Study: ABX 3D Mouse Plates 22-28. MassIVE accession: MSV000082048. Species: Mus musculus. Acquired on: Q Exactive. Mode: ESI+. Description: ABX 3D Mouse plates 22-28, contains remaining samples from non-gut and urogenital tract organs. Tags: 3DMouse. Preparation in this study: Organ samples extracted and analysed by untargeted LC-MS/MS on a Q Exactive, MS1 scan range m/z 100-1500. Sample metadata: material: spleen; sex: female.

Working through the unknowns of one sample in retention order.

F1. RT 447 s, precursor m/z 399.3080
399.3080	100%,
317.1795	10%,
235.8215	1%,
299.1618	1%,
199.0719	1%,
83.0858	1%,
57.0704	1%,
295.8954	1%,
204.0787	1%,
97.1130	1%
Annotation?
Composition C21H44NaO5+; not identified further. Another ion of the same compound would help confirm this.

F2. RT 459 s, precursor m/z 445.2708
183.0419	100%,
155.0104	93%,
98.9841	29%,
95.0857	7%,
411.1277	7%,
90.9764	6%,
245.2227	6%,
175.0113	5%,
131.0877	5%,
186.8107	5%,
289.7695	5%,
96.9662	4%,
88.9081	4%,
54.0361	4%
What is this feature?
Candidate ion formulas, none certain: C23H42O6P+ (55% of fragment height). The first would be C23H41O6P as [M+H]+. Assuming C23H42O6P+: assigned ions: 183.0419 C5H12O5P+, 155.0104 C3H8O5P+, 98.9841 H4O4P+, 95.0857 C7H11+.

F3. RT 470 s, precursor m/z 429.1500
120.0808	100% (C8H10N+),
166.0861	78% (C9H12NO2+),
167.0896	9%,
121.0841	6%,
109.1023	6%,
95.0859	5% (C7H11+),
86.0395	5%,
56.0673	4%
What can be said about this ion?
Ion formula probably C18H25N2O10+.
